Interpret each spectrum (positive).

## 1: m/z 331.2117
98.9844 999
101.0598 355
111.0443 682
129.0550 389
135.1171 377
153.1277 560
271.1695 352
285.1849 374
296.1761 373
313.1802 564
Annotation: C17H31O6+; most likely C17H30O6 as [M+H]+. No structure assigned. Retention 9.7 min.
Peak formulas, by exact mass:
- 101.0598 C5H9O2+
- 111.0443 C6H7O2+
- 129.0550 C6H9O3+
- 135.1171 C10H15+
- 153.1277 C10H17O+

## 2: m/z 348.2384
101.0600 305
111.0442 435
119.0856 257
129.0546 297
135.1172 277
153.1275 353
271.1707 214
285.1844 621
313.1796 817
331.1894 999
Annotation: C17H34NO6+; most likely C17H30O6 as [M+NH4]+. No structure assigned. Retention 9.7 min.
Peak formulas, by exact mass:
- 101.0600 C5H9O2+
- 111.0442 C6H7O2+
- 119.0856 C9H11+
- 129.0546 C6H9O3+
- 135.1172 C10H15+
- 153.1275 C10H17O+

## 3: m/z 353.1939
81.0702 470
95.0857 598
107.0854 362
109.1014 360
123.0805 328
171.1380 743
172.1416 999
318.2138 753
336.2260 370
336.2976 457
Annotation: C17H30NaO6+; most likely C17H30O6 as [M+Na]+. No structure assigned. This ion alone may not settle the call. Retention 9.7 min.
Peak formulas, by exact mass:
- 81.0702 C6H9+
- 95.0857 C7H11+
- 107.0854 C8H11+
- 109.1014 C8H13+
- 123.0805 C8H11O+
- 171.1380 C10H19O2+

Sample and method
Source given for the study: Ocean Environmental Samples
MS platform: Q Exactive
Study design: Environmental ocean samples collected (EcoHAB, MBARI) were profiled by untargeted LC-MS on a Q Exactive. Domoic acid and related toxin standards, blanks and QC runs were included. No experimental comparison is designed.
Method: Q Exactive
Project: 220420 EcoHABMBARI0421 EnvMetabOrbi
Accession: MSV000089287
